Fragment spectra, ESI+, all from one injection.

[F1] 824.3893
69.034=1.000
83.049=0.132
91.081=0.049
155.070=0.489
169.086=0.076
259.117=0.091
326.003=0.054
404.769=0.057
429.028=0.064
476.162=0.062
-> By mass alone: 155.070 C8H11O3+, 83.049 C5H7O+, 69.034 C4H5O+. It comes off at 5.9 min.

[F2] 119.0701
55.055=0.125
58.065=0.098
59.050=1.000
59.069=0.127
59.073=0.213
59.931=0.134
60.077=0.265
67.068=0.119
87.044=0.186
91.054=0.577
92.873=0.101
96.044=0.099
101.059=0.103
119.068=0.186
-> Composition C5H11O3+; not identified further. Another ion of the same compound would help confirm this. It comes off at 4.4 min.

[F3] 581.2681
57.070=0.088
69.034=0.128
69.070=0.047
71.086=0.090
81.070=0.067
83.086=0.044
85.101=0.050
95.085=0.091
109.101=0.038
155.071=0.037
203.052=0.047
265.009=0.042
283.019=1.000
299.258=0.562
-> A weak lead: LPI 15:0, C24H47O12P, [M+Na]+. This scan alone may not settle the call. (p = 0.58). It comes off at 5.5 min.
Peak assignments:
- 57.070 = C4H9+
- 69.034 = C4H5O+
- 69.070 = C5H9+
- 71.086 = C5H11+
- 81.070 = C6H9+
- 83.086 = C6H11+
- 85.101 = C6H13+
- 95.085 = C7H11+
- 203.052 = C6H12NaO6+
- 265.009 = C6H11NaO8P+
- 283.019 = C6H13NaO9P+
- 299.258 = C18H35O3+

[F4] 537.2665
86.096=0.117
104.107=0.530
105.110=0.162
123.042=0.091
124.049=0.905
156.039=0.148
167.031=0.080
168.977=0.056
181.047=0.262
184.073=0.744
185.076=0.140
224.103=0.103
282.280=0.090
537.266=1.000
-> By mass alone: 104.107 C5H14NO+, 86.096 C5H12N+. It comes off at 6.8 min.

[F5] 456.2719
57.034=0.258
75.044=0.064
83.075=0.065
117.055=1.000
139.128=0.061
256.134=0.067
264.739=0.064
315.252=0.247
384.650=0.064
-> Precursor loses C2H8NO4P to 315.252. Tentative formulas, best first: C20H43NO8P+ (score 0.57, explains 64%); C25H39NNaO5+ (score 0.08, explains 71%). The first would be C20H42NO8P as [M+H]+. If C20H43NO8P+: fragment formulas: 315.252 C18H35O4+, 117.055 C5H9O3+, 75.044 C3H7O2+, 57.034 C3H5O+. It comes off at 5.2 min.

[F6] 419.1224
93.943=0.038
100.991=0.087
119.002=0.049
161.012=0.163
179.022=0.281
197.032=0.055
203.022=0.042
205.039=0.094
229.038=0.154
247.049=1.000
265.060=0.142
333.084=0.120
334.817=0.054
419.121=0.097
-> Reads as metal adduct ion. (p = 0.65). It comes off at 1.7 min.

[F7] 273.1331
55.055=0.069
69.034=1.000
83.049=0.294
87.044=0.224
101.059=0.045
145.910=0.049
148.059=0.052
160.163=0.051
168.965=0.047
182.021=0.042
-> C13H21O6+; most likely C13H20O6 as [M+H]+. No structure assigned. (p = 0.75). It comes off at 4.1 min.
Structure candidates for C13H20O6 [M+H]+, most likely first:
- CC1CCC(=O)OC(C)CC(=O)OC(C)CC(=O)O1 (in silico), p=15%
- CC1CC(=O)OC(CCCC2OC(=O)CC(C)O2)O1, p=11%
- CCC1CC(=O)OC(C)CC(=O)OC(C)CC(=O)O1, p=5%
- C=C(C)C(=O)OCC(CO)(CO)COC(=O)C(=C)C, p=4%
- none of these, p=65%
Peak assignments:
- 55.055 = C4H7+
- 69.034 = C4H5O+
- 83.049 = C5H7O+
- 87.044 = C4H7O2+
- 101.059 = C5H9O2+

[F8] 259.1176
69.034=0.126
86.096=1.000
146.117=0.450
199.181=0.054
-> By mass alone: 86.096 C5H12N+, 69.034 C4H5O+. It comes off at 3.1 min.

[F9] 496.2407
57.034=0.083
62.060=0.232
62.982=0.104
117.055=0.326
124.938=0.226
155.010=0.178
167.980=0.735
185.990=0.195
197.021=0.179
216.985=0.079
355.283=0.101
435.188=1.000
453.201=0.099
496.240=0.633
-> By mass alone: 117.055 C5H9O3+, 62.060 C2H8NO+, 57.034 C3H5O+. It comes off at 5.8 min.

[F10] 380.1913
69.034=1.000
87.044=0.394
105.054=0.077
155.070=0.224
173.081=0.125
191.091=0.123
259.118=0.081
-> Likely CC(O)CC(=O)OC(C)CC(=O)OC(C)CC(=O)OC(C)CC(=O)O (C16H26O9, [M+NH4]+). (p = 0.78). It comes off at 3.7 min.
Structure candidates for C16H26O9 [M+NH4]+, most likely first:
- CC(O)CC(=O)OC(C)CC(=O)OC(C)CC(=O)OC(C)CC(=O)O, p=78%
- none of these, p=22%
Peak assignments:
- 69.034 = C4H5O+
- 87.044 = C4H7O2+
- 105.054 = C4H9O3+
- 155.070 = C8H11O3+
- 173.081 = C8H13O4+
- 191.091 = C8H15O5+
- 259.118 = C12H19O6+

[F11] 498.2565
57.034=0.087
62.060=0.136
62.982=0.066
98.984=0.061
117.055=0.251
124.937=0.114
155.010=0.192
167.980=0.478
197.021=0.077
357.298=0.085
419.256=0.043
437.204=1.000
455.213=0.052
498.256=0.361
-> By mass alone: 117.055 C5H9O3+, 62.060 C2H8NO+, 57.034 C3H5O+. It comes off at 6.2 min.

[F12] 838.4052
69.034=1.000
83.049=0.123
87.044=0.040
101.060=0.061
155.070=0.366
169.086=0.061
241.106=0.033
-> C38H64NO19+; most likely C38H60O19 as [M+NH4]+. No structure assigned. (p = 0.76). It comes off at 6.4 min.
Structure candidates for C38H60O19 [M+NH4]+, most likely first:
- CCOC(=O)CC(C)OC(=O)CC(C)OC(=O)CC(C)OC(=O)CC(C)OC(=O)CC(C)OC(=O)CC(C)OC(=O)CC(C)OC(=O)CC(C)OC(=O)CC(C)O (in silico), p=15%
- none of these, p=85%
Peak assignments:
- 69.034 = C4H5O+
- 83.049 = C5H7O+
- 87.044 = C4H7O2+
- 101.060 = C5H9O2+
- 155.070 = C8H11O3+
- 169.086 = C9H13O3+

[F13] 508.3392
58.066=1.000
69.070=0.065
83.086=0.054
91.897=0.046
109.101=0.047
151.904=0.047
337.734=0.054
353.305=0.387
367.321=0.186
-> Precursor loses C2H8NO4P to 367.321. Tentative formulas, best first: C25H51NO7P+ (score 0.74, explains 81%). The first would be C25H50NO7P as [M+H]+. If C25H51NO7P+: fragment formulas: 367.321 C23H43O3+, 353.305 C22H41O3+, 109.101 C8H13+, 83.086 C6H11+, 69.070 C5H9+, 58.066 C3H8N+. It comes off at 6.8 min.

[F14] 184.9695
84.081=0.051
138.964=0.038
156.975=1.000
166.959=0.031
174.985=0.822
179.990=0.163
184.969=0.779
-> Reads as inorganic or metal-containing ion. (p = 0.80). It comes off at 0.3 min.

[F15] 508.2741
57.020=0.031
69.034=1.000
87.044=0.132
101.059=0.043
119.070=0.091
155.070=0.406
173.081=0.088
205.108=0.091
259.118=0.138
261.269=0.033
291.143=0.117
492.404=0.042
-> Tentative composition C23H42NO11+. (p = 0.61). It comes off at 4.9 min.
Structure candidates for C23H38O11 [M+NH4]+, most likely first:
- CCOC(=O)CC(C)OC(=O)CC(C)OC(=O)CC(C)OC(=O)CC(C)OC(=O)CC(C)OC (in silico), p=13%
- none of these, p=87%
Peak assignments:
- 69.034 = C4H5O+
- 87.044 = C4H7O2+
- 101.059 = C5H9O2+
- 119.070 = C5H11O3+
- 155.070 = C8H11O3+
- 173.081 = C8H13O4+
- 205.108 = C9H17O5+
- 259.118 = C12H19O6+
- 291.143 = C13H23O7+

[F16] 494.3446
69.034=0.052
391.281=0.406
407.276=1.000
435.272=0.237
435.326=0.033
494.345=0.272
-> Precursor loses C3H9N to 435.272. By mass alone: 69.034 C4H5O+. Tentative formulas, best first: C26H49NNaO6+ (score 0.22, explains 73%). It comes off at 4.8 min.

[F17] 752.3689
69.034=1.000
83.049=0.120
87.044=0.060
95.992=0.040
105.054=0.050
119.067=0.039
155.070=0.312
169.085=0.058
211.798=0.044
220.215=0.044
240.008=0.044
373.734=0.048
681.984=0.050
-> C34H58NO17+; most likely C34H54O17 as [M+NH4]+. No structure assigned. (p = 0.88). It comes off at 6.2 min.
Structure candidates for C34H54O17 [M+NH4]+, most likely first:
- CCOC(=O)CC(C)OC(=O)CC(C)OC(=O)CC(C)OC(=O)CC(C)OC(=O)CC(C)OC(=O)CC(C)OC(=O)CC(C)OC(=O)CC(C)O (in silico), p=21%
- none of these, p=79%
Peak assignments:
- 69.034 = C4H5O+
- 83.049 = C5H7O+
- 87.044 = C4H7O2+
- 105.054 = C4H9O3+
- 155.070 = C8H11O3+
- 169.085 = C9H13O3+

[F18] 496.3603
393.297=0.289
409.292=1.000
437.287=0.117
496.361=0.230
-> Precursor loses C3H9N to 437.287. Tentative formulas, best first: C26H51NNaO6+ (score 0.15, explains 79%). It comes off at 4.9 min.

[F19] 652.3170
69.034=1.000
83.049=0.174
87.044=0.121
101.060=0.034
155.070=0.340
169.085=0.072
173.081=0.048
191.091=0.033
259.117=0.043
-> C29H50NO15+; most likely C29H46O15 as [M+NH4]+. No structure assigned. (p = 0.85). It comes off at 5.3 min.
Structure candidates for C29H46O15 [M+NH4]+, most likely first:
- COC(=O)CC(C)OC(=O)CC(C)OC(=O)CC(C)OC(=O)CC(C)OC(=O)CC(C)OC(=O)CC(C)OC(=O)CC(C)O (in silico), p=17%
- none of these, p=83%
Peak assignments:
- 69.034 = C4H5O+
- 83.049 = C5H7O+
- 87.044 = C4H7O2+
- 155.070 = C8H11O3+
- 169.085 = C9H13O3+
- 173.081 = C8H13O4+
- 259.117 = C12H19O6+

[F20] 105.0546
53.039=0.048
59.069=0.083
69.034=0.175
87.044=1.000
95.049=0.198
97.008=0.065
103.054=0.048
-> C4H9O3+; most likely C4H8O3 as [M+H]+. No structure assigned. (p = 0.73). It comes off at 1.7 min.
Structure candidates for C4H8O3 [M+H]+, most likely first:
- 4-Hydroxybutyric acid, O=C(O)CCCO, p=12%
- none of these, p=88%
Peak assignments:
- 69.034 = C4H5O+
- 87.044 = C4H7O2+

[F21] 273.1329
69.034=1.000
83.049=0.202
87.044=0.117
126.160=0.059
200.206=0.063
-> C13H21O6+; most likely C13H20O6 as [M+H]+. No structure assigned. (p = 0.74). It comes off at 4.8 min.
Structure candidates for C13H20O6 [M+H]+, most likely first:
- CC1CCC(=O)OC(C)CC(=O)OC(C)CC(=O)O1 (in silico), p=15%
- CC1CC(=O)OC(CCCC2OC(=O)CC(C)O2)O1, p=11%
- CCC1CC(=O)OC(C)CC(=O)OC(C)CC(=O)O1, p=5%
- C=C(C)C(=O)OCC(CO)(CO)COC(=O)C(=C)C, p=4%
- none of these, p=65%
Peak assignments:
- 69.034 = C4H5O+
- 83.049 = C5H7O+
- 87.044 = C4H7O2+

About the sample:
Source given for the study: environmental samples
Mass spectrometer: Q Exactive
Sample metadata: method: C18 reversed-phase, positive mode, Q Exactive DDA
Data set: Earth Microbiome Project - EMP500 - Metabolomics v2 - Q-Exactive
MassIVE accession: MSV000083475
